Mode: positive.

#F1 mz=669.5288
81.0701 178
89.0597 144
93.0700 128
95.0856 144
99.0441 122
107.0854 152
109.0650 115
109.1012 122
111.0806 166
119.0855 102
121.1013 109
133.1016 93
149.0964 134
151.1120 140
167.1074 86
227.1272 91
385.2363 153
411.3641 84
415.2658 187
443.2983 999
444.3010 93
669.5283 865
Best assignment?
Fragments with one fitting formula: 167.1074 C10H15O2+, 151.1120 C10H15O+, 149.0964 C10H13O+, 119.0855 C9H11+, 111.0806 C7H11O+, 109.1012 C8H13+, 109.0650 C7H9O+, 107.0854 C8H11+, 99.0441 C5H7O2+, 95.0856 C7H11+, 93.0700 C7H9+, 89.0597 C4H9O2+, 81.0701 C6H9+. Formula: undetermined. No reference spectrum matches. It comes off at 399 s.

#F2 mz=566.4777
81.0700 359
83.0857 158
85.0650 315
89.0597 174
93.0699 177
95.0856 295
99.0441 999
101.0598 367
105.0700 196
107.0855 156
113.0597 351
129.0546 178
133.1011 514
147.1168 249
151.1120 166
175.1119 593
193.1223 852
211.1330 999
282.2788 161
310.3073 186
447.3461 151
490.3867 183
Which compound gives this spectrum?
Tentative formulas, best first: C34H64NO5+ (score 0.88, explains 93%). Top candidate: [M+NH4]+ of C34H60O5. Under C34H64NO5+: peaks explained: 282.2788 C18H36NO+, 211.1330 C12H19O3+, 193.1223 C12H17O2+, 175.1119 C12H15O+, 151.1120 C10H15O+, 147.1168 C11H15+, 129.0546 C6H9O3+, 113.0597 C6H9O2+, 107.0855 C8H11+, 105.0700 C8H9+, 101.0598 C5H9O2+, 99.0441 C5H7O2+, 95.0856 C7H11+, 93.0699 C7H9+, 85.0650 C5H9O+, 83.0857 C6H11+, 81.0700 C6H9+. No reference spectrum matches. It comes off at 399 s.

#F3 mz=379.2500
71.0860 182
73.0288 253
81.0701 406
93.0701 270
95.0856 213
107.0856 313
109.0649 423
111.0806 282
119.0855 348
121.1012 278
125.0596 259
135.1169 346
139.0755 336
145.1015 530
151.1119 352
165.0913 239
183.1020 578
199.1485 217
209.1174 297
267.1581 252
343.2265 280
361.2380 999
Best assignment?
Ion formula probably C22H35O5+. (p = 0.59). It comes off at 400 s.
Peak assignments: m/z 71.0860 C5H11+; m/z 73.0288 C3H5O2+; m/z 81.0701 C6H9+; m/z 93.0701 C7H9+; m/z 95.0856 C7H11+; m/z 107.0856 C8H11+; m/z 109.0649 C7H9O+; m/z 111.0806 C7H11O+; m/z 119.0855 C9H11+; m/z 125.0596 C7H9O2+; m/z 139.0755 C8H11O2+; m/z 145.1015 C11H13+; m/z 151.1119 C10H15O+; m/z 165.0913 C10H13O2+; m/z 183.1020 C10H15O3+; m/z 199.1485 C15H19+; m/z 209.1174 C12H17O3+; m/z 267.1581 C15H23O4+; m/z 343.2265 C22H31O3+; m/z 361.2380 C22H33O4+

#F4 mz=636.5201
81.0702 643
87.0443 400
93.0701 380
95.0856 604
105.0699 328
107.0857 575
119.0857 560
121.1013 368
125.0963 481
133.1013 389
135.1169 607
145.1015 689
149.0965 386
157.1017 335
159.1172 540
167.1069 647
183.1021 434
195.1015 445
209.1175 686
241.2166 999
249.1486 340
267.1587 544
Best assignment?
Ion formula probably C38H70NO6+. A better scan would help confirm this. (p = 0.78). It comes off at 400 s.
Peak assignments: m/z 81.0702 C6H9+; m/z 87.0443 C4H7O2+; m/z 93.0701 C7H9+; m/z 95.0856 C7H11+; m/z 105.0699 C8H9+; m/z 107.0857 C8H11+; m/z 119.0857 C9H11+; m/z 145.1015 C11H13+; m/z 149.0965 C10H13O+; m/z 157.1017 C12H13+; m/z 159.1172 C12H15+; m/z 167.1069 C10H15O2+; m/z 183.1021 C10H15O3+; m/z 195.1015 C11H15O3+; m/z 209.1175 C12H17O3+; m/z 241.2166 C15H29O2+; m/z 249.1486 C15H21O3+; m/z 267.1587 C15H23O4+

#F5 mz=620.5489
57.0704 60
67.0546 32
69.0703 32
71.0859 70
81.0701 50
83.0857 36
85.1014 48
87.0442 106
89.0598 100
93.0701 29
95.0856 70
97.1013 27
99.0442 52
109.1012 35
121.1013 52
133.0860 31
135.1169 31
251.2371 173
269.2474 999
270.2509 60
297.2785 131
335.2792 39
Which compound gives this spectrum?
Ion formula probably C36H75KN3O2+. This ion alone may not settle the call. (p = 0.55). It comes off at 400 s.
Peak assignments: m/z 57.0704 C4H9+; m/z 71.0859 C5H11+; m/z 81.0701 C6H9+; m/z 85.1014 C6H13+; m/z 87.0442 C4H7O2+; m/z 95.0856 C7H11+; m/z 99.0442 C5H7O2+; m/z 251.2371 C17H31O+; m/z 269.2474 C17H33O2+; m/z 297.2785 C19H37O2+

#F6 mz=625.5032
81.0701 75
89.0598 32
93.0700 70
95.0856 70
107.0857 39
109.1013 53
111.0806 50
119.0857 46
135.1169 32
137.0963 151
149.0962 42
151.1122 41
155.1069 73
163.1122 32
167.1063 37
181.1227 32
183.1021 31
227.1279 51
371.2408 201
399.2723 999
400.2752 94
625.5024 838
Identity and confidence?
Fragments with one fitting formula: 155.1069 C9H15O2+, 137.0963 C9H13O+, 111.0806 C7H11O+, 109.1013 C8H13+, 95.0856 C7H11+, 93.0700 C7H9+, 81.0701 C6H9+. Formula: undetermined. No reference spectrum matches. It comes off at 400 s.

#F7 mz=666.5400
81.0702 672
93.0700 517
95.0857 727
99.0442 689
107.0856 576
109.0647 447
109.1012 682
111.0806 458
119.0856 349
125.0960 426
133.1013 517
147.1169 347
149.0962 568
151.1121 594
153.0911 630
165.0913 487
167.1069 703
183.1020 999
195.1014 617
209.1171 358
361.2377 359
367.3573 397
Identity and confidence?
Fragments with one fitting formula: 151.1121 C10H15O+, 149.0962 C10H13O+, 147.1169 C11H15+, 119.0856 C9H11+, 111.0806 C7H11O+, 109.1012 C8H13+, 107.0856 C8H11+, 99.0442 C5H7O2+, 95.0857 C7H11+, 93.0700 C7H9+, 81.0702 C6H9+. Formula: undetermined. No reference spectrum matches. It comes off at 401 s.

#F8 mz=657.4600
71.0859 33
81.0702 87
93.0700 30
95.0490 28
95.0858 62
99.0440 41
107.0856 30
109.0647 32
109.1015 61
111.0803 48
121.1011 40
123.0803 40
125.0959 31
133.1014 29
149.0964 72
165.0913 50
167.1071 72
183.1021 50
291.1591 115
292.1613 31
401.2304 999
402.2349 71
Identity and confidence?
Tentative formulas, best first: C35H66N2O7P+ (score 0.64, explains 97%). Top candidate: [M+H]+ of C35H65N2O7P. Under C35H66N2O7P+: fragment formulas: 291.1591 C17H23O4+, 183.1021 C10H15O3+, 167.1071 C10H15O2+, 165.0913 C10H13O2+, 149.0964 C10H13O+, 111.0803 C7H11O+, 109.1015 C8H13+, 99.0440 C5H7O2+, 95.0858 C7H11+, 81.0702 C6H9+. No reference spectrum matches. It comes off at 401 s.

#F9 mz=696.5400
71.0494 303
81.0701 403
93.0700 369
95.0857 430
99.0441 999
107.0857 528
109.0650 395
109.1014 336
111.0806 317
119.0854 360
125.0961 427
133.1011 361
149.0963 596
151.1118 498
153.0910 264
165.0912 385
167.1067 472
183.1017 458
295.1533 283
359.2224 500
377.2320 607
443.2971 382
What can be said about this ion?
Ion formula probably C40H74NO8+. This ion alone may not settle the call. (p = 0.64). It comes off at 402 s.
Peak assignments: m/z 71.0494 C4H7O+; m/z 81.0701 C6H9+; m/z 93.0700 C7H9+; m/z 95.0857 C7H11+; m/z 99.0441 C5H7O2+; m/z 107.0857 C8H11+; m/z 109.0650 C7H9O+; m/z 109.1014 C8H13+; m/z 111.0806 C7H11O+; m/z 119.0854 C9H11+; m/z 149.0963 C10H13O+; m/z 151.1118 C10H15O+; m/z 153.0910 C9H13O2+; m/z 165.0912 C10H13O2+; m/z 167.1067 C10H15O2+; m/z 183.1017 C10H15O3+; m/z 295.1533 C16H23O5+; m/z 359.2224 C22H31O4+; m/z 377.2320 C22H33O5+

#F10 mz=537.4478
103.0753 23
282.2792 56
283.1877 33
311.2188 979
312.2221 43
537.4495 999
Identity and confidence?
Tentative formulas, best first: C28H61N2O7+ (score 0.13, explains 90%). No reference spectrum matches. It comes off at 403 s.

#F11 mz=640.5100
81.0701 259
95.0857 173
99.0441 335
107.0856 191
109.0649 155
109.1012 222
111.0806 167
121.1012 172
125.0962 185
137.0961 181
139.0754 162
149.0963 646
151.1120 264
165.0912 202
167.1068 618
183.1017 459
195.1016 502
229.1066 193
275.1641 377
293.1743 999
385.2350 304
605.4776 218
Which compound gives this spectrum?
Fragments with one fitting formula: 151.1120 C10H15O+, 149.0963 C10H13O+, 137.0961 C9H13O+, 111.0806 C7H11O+, 109.1012 C8H13+, 109.0649 C7H9O+, 107.0856 C8H11+, 99.0441 C5H7O2+, 95.0857 C7H11+, 81.0701 C6H9+. Formula: undetermined. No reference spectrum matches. It comes off at 403 s.

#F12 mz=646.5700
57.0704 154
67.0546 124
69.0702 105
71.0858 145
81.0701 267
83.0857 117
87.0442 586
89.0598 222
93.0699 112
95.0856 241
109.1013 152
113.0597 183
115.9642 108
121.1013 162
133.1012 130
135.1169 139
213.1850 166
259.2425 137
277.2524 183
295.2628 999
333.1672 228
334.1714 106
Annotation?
Fragments with one fitting formula: 113.0597 C6H9O2+, 109.1013 C8H13+, 95.0856 C7H11+, 93.0699 C7H9+, 89.0598 C4H9O2+, 87.0442 C4H7O2+, 83.0857 C6H11+, 81.0701 C6H9+, 71.0858 C5H11+, 69.0702 C5H9+, 67.0546 C5H7+, 57.0704 C4H9+. Commonly read as 89.0598 (polyethylene glycol unit), though other structures fit. Formula: undetermined. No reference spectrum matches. It comes off at 404 s.

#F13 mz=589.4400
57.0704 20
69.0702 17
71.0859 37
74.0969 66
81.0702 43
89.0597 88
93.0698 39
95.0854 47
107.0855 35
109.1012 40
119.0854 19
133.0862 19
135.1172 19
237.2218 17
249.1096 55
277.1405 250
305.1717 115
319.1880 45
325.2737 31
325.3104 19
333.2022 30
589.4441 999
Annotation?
Fragments with one fitting formula: 119.0854 C9H11+, 109.1012 C8H13+, 107.0855 C8H11+, 95.0854 C7H11+, 93.0698 C7H9+, 89.0597 C4H9O2+, 81.0702 C6H9+, 74.0969 C4H12N+, 71.0859 C5H11+, 69.0702 C5H9+, 57.0704 C4H9+. Commonly read as 89.0597 (polyethylene glycol unit), though other structures fit. Formula: undetermined. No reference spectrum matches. It comes off at 404 s.

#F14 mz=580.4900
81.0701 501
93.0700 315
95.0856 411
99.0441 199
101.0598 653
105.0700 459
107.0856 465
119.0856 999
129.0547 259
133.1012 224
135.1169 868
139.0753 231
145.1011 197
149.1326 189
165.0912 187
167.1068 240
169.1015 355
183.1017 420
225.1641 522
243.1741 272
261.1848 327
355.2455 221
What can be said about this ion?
Ion formula probably C33H67NNaO5+. This ion alone may not settle the call. (p = 0.68). It comes off at 404 s.
Peak assignments: m/z 81.0701 C6H9+; m/z 93.0700 C7H9+; m/z 95.0856 C7H11+; m/z 99.0441 C5H7O2+; m/z 101.0598 C5H9O2+; m/z 105.0700 C8H9+; m/z 107.0856 C8H11+; m/z 119.0856 C9H11+; m/z 129.0547 C6H9O3+; m/z 139.0753 C8H11O2+; m/z 145.1011 C11H13+; m/z 149.1326 C11H17+; m/z 165.0912 C10H13O2+; m/z 167.1068 C10H15O2+; m/z 169.1015 C13H13+; m/z 183.1017 C10H15O3+; m/z 225.1641 C17H21+; m/z 243.1741 C17H23O+; m/z 261.1848 C17H25O2+; m/z 355.2455 C18H36NaO5+

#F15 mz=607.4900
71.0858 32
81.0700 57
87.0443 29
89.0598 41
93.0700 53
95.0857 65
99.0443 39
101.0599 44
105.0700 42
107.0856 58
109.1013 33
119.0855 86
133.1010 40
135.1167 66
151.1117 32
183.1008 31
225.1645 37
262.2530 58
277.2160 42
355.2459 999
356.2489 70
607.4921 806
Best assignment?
Ion formula probably C37H67O6+. A better scan would help confirm this. It comes off at 404 s.

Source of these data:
Species: Homo sapiens
MS platform: Q Exactive
Study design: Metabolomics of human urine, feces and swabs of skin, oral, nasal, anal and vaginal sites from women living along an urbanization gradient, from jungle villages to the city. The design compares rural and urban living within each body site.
This injection: material: oral cavity; clinical group: healthy; extract: ethanol-water (9:1); method: C18 positive ESI, Q Exactive
Dataset: Amerindians UrbanizationGradient
